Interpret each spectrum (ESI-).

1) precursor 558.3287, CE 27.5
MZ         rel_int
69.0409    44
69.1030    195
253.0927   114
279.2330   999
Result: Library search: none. Ranked ion formulas (unconfirmed): C28H48NO10- (score 0.61, explains 61%). If C28H48NO10-: fragment formulas: 279.2330 C18H31O2-, 253.0927 C9H17O8-.

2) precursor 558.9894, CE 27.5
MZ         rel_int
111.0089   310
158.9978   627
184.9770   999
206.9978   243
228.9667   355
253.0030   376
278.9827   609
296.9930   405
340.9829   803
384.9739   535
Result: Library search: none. No confident formula. Low-mass fragments fit 111.0089 C5H3O3-.

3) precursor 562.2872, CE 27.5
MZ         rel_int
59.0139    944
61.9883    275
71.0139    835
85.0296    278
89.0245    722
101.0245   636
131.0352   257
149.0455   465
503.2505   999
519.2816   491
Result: Ion formula probably C26H44NO12-.
Peak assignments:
  59.0139: C2H3O2-
  71.0139: C3H3O2-
  85.0296: C4H5O2-
  89.0245: C3H5O3-
  101.0245: C4H5O3-
  131.0352: C5H7O4-
  149.0455: C5H9O5-
  503.2505: C24H39O11- (C2H5NO lost)
  519.2816: C25H43O11- (HNCO lost)

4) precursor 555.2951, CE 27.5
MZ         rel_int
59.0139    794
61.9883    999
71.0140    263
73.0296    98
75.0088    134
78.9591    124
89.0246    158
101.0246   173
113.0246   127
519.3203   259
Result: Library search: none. No confident formula. Mass differences fit HCl to 519.3203. Low-mass fragments fit 113.0246 C5H5O3-, 101.0246 C4H5O3-, 89.0246 C3H5O3-, 75.0088 C2H3O3-, 73.0296 C3H5O2-, 71.0140 C3H3O2-, 59.0139 C2H3O2-. Often a marker: 89.0246 (lactate); isomers are possible.

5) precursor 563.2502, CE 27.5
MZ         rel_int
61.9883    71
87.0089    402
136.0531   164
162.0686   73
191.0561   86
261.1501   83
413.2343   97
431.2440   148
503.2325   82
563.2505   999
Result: Ion formula probably C29H39O11-.
Peak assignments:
  87.0089: C3H3O3-
  136.0531: C8H8O2-•
  162.0686: C10H10O2-•
  191.0561: C7H11O6-
  261.1501: C16H21O3-
  413.2343: C25H33O5- (C4H6O6 lost)
  431.2440: C25H35O6- (C4H4O5 lost)
  563.2505: C29H39O11- precursor

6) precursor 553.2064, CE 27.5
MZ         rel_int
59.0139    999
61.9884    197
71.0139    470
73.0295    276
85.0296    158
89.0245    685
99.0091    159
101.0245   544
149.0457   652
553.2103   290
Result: Ion formula probably C24H38ClO12-.
Peak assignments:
  59.0139: C2H3O2-
  71.0139: C3H3O2-
  73.0295: C3H5O2-
  85.0296: C4H5O2-
  89.0245: C3H5O3-
  99.0091: C4H3O3-
  101.0245: C4H5O3-
  149.0457: C5H9O5-
  553.2103: C24H38ClO12- precursor

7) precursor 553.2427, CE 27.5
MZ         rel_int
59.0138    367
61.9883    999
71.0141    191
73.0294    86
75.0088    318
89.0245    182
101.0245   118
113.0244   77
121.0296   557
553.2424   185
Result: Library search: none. Ranked ion formulas (unconfirmed): C25H38N4O8P- (score 0.23, explains 95%). Low-mass fragments fit 113.0244 C5H5O3-, 101.0245 C4H5O3-, 89.0245 C3H5O3-, 75.0088 C2H3O3-, 73.0294 C3H5O2-, 71.0141 C3H3O2-, 59.0138 C2H3O2-. Often a marker: 89.0245 (lactate); isomers are possible.

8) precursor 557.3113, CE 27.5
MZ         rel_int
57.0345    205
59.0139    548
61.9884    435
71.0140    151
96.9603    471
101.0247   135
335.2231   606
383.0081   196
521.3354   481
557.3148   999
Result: Ion formula probably C32H45O8-.
Peak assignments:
  57.0345: C3H5O-
  59.0139: C2H3O2-
  71.0140: C3H3O2-
  101.0247: C4H5O3-
  335.2231: C20H31O4-
  557.3148: C32H45O8- precursor

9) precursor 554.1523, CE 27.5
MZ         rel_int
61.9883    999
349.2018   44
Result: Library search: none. Ranked ion formulas (unconfirmed): C25H32NO9S2- (score 0.42, explains 100%).

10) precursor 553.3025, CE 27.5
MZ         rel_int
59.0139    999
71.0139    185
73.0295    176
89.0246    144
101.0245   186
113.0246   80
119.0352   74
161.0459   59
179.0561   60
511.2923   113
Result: Ion formula probably C29H45O10-.
Peak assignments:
  59.0139: C2H3O2-
  71.0139: C3H3O2-
  73.0295: C3H5O2-
  89.0246: C3H5O3-
  101.0245: C4H5O3-
  113.0246: C5H5O3-
  119.0352: C4H7O4-
  161.0459: C6H9O5-
  179.0561: C6H11O6-
  511.2923: C27H43O9- (C2H2O lost)

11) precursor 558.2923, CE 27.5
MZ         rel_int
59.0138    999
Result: Ion formula probably C27H44NO11-.
Peak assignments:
  59.0138: C2H3O2-

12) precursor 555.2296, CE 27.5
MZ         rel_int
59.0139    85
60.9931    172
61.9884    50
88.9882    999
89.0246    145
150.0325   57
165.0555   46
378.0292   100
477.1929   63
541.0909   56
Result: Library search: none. No confident formula. Low-mass fragments fit 89.0246 C3H5O3-, 59.0139 C2H3O2-.

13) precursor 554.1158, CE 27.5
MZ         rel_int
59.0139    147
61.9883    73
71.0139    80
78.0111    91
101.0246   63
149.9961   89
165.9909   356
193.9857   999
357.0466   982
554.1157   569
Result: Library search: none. Ranked ion formulas (unconfirmed): C23H24NO15- (score 0.69, explains 94%). If right, neutral C23H25NO15, [M-H]-. If C23H24NO15-: fragment formulas: 357.0466 C14H13O11-, 101.0246 C4H5O3-, 71.0139 C3H3O2-, 59.0139 C2H3O2-.

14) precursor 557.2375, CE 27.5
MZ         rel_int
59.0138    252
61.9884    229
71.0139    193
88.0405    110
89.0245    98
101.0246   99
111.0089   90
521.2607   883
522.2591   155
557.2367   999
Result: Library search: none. No confident formula. Mass differences fit HCl to 521.2607. Low-mass fragments fit 111.0089 C5H3O3-, 101.0246 C4H5O3-, 89.0245 C3H5O3-, 88.0405 C3H6NO2-, 71.0139 C3H3O2-, 59.0138 C2H3O2-.

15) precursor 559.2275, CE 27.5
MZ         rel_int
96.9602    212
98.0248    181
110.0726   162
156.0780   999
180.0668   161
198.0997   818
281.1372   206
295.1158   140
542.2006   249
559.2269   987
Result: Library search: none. No confident formula. Mass differences fit NH3 to 542.2006. Low-mass fragments fit 156.0780 C6H10N3O2-, 110.0726 C5H8N3-, 98.0248 C4H4NO2-.

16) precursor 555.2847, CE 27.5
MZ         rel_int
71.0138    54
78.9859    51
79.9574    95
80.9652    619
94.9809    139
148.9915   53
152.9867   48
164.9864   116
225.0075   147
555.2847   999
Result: A weak lead: SQMG 16:0, C25H48O11S, [M-H]-.
Peak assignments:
  71.0138: C3H3O2-
  78.9859: CH3O2S-
  80.9652: HO3S-
  94.9809: CH3O3S-
  148.9915: C4H5O4S-
  152.9867: C3H5O5S-
  164.9864: C4H5O5S-
  225.0075: C6H9O7S-
  555.2847: C25H47O11S- precursor

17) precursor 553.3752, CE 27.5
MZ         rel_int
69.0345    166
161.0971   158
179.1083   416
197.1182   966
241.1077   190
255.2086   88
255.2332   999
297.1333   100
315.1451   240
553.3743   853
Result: Ion formula probably C31H53O8-.
Peak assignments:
  69.0345: C4H5O-
  161.0971: C11H13O-
  179.1083: C11H15O2-
  197.1182: C11H17O3-
  241.1077: C12H17O5-
  255.2332: C16H31O2-
  315.1451: C15H23O7-
  553.3743: C31H53O8- precursor

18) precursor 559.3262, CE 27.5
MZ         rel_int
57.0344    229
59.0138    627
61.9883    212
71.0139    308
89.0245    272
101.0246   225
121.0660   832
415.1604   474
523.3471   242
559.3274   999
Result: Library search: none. No confident formula. Low-mass fragments fit 121.0660 C8H9O-, 101.0246 C4H5O3-, 89.0245 C3H5O3-, 71.0139 C3H3O2-, 59.0138 C2H3O2-, 57.0344 C3H5O-. Often a marker: 89.0245 (lactate); isomers are possible.

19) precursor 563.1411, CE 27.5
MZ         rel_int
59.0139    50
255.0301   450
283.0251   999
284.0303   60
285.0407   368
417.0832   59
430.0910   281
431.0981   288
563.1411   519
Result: [M-H]- of C26H28O14; a weak lead is CC1OC(Oc2c(-c3ccc(O)cc3)oc3cc(OC4OCC(O)C(O)C4O)cc(O)c3c2=O)C(O)C(O)C1O or something close to it. Likely class: Flavonoids.
Candidates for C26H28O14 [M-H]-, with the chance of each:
  20% Kaenpferol 3-xyloside 7-rhamnoside, CC1OC(Oc2cc(O)c3c(=O)c(OC4OCC(O)C(O)C4O)c(-c4ccc(O)cc4)oc3c2)C(O)C(O)C1O
  17% Kaempferol 3-arabinofuranoside-7-rhamnoside, CC1OC(Oc2cc(O)c3c(=O)c(OC4OC(CO)C(O)C4O)c(-c4ccc(O)cc4)oc3c2)C(O)C(O)C1O
  7% kaempferol 3-O-apiofuranosyl-7-O-rhamnopyranoside, CC1OC(Oc2cc(O)c3c(=O)c(OC4OCC(O)(CO)C4O)c(-c4ccc(O)cc4)oc3c2)C(O)C(O)C1O
  6% CC1OC(Oc2c(-c3ccc(O)cc3)oc3cc(OC4OCC(O)C(O)C4O)cc(O)c3c2=O)C(O)C(O)C1O
  3% CC(O)C1OC(Oc2cc(O)c3c(=O)c(OC4OC(CO)C(O)C4O)c(-c4ccc(O)cc4)oc3c2)C(O)C1O
  47% other
Peak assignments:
  59.0139: C2H3O2-
  285.0407: C15H9O6-
  417.0832: C20H17O10- (C6H10O4 lost)
  430.0910: C21H18O10-•
  431.0981: C21H19O10- (C5H8O4 lost)
  563.1411: C26H27O14- precursor

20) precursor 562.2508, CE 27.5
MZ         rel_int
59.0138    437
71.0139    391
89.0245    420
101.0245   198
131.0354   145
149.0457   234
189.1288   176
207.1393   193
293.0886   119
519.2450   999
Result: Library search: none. Ranked ion formulas (unconfirmed): C25H40NO13- (score 0.89, explains 92%). If C25H40NO13-: assigned ions: 519.2450 C24H39O12-, 293.0886 C11H17O9-, 207.1393 C13H19O2-, 189.1288 C13H17O-, 149.0457 C5H9O5-, 131.0354 C5H7O4-, 101.0245 C4H5O3-, 89.0245 C3H5O3-, 71.0139 C3H3O2-, 59.0138 C2H3O2-. Mass differences fit HNCO to 519.2450.

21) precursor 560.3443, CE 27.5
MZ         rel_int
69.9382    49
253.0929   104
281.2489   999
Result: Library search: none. Ranked ion formulas (unconfirmed): C28H50NO10- (score 0.85, explains 80%). If C28H50NO10-: fragment formulas: 281.2489 C18H33O2-, 253.0929 C9H17O8-.

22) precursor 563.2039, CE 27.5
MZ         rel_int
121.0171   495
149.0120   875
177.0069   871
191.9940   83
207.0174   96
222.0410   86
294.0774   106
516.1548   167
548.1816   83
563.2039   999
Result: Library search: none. Ranked ion formulas (unconfirmed): C30H31N2O9- (score 0.09, explains 100%).

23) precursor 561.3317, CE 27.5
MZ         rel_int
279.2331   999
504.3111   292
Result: Ion formula probably C27H50N2O8P-.
Candidates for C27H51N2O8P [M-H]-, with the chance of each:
  13% CCCCCC=CCC=CCCCCCCCC(=O)OCC(COP(=O)(O)OCCN(C)C)OC(=O)NC (in silico)
  87% other
Peak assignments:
  279.2331: C18H31O2-
  504.3111: C25H47NO7P- (C2H3NO lost)

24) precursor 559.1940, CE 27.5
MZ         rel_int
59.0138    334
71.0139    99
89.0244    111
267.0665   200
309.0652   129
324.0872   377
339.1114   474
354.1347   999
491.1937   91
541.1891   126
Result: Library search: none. No confident formula. Low-mass fragments fit 89.0244 C3H5O3-, 71.0139 C3H3O2-, 59.0138 C2H3O2-.

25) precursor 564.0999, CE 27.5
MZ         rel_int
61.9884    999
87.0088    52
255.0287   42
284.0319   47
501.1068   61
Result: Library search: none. Ranked ion formulas (unconfirmed): C16H28N3O15P2- (score 0.45, explains 96%). Low-mass fragments fit 87.0088 C3H3O3-.

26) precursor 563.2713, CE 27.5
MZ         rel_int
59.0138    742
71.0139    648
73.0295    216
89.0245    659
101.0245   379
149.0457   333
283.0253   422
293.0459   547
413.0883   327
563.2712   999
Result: Ion formula probably C26H43O13-.
Peak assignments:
  59.0138: C2H3O2-
  71.0139: C3H3O2-
  73.0295: C3H5O2-
  89.0245: C3H5O3-
  101.0245: C4H5O3-
  149.0457: C5H9O5-
  293.0459: C17H9O5-
  563.2712: C26H43O13- precursor

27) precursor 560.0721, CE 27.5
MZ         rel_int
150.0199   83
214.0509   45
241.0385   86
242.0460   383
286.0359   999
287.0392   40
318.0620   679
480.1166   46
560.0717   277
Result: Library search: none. Ranked ion formulas (unconfirmed): C21H22NO15S- (score 0.88, explains 100%). If right, neutral C21H23NO15S, [M-H]-. If C21H22NO15S-: assigned ions: 480.1166 C21H22NO12-, 318.0620 C15H12NO7-, 286.0359 C14H8NO6-, 242.0460 C13H8NO4-, 241.0385 C7H13O7S-, 214.0509 C12H8NO3-, 150.0199 C7H4NO3-.

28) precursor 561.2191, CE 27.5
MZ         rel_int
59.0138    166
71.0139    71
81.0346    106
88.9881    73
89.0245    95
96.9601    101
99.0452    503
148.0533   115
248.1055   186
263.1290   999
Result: Ion formula probably C25H37O14-.
Peak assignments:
  59.0138: C2H3O2-
  71.0139: C3H3O2-
  81.0346: C5H5O-
  88.9881: C2HO4-
  89.0245: C3H5O3-
  99.0452: C5H7O2-
  148.0533: C9H8O2-•
  248.1055: C14H16O4-•
  263.1290: C15H19O4-

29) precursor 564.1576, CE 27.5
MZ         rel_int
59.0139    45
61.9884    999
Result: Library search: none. Ranked ion formulas (unconfirmed): C22H30NO16- (score 0.77, explains 94%); C33H27NO6P- (score 0.19, explains 94%).

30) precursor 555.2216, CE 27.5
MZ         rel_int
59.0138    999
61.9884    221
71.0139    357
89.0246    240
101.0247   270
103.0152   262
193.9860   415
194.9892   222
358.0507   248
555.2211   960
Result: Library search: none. No confident formula. Low-mass fragments fit 101.0247 C4H5O3-, 89.0246 C3H5O3-, 71.0139 C3H3O2-, 59.0138 C2H3O2-. Often a marker: 89.0246 (lactate); isomers are possible.

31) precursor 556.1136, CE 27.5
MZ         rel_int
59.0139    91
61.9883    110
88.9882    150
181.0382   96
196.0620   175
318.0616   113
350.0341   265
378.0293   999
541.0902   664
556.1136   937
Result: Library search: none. Ranked ion formulas (unconfirmed): C23H26NO13S- (score 0.70, explains 94%). If C23H26NO13S-: fragments: 378.0293 C16H12NO8S-, 350.0341 C15H12NO7S-, 318.0616 C15H12NO7-, 196.0620 C9H10NO4-, 88.9882 C2HO4-, 59.0139 C2H3O2-.

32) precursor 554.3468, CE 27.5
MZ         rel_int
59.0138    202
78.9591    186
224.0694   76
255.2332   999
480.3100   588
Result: Probably LPC 16:0, C24H50NO7P, as [M+CH3COO]-.
Peak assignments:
  59.0138: C2H3O2-
  78.9591: O3P-
  224.0694: C7H15NO5P-
  255.2332: C16H31O2-
  480.3100: C23H47NO7P- (C3H6O2 lost)

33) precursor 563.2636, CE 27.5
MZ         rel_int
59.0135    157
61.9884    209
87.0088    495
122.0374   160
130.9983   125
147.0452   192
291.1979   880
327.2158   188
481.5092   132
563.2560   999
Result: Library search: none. No confident formula. Low-mass fragments fit 87.0088 C3H3O3-, 59.0135 C2H3O2-.

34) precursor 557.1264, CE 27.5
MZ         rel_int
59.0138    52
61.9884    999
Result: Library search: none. Ranked ion formulas (unconfirmed): C22H25N2O15- (score 0.46, explains 89%). Low-mass fragments fit 59.0138 C2H3O2-.

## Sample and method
Study organism: Aconitum carmichaelii
Instrument: Q Exactive
Dataset: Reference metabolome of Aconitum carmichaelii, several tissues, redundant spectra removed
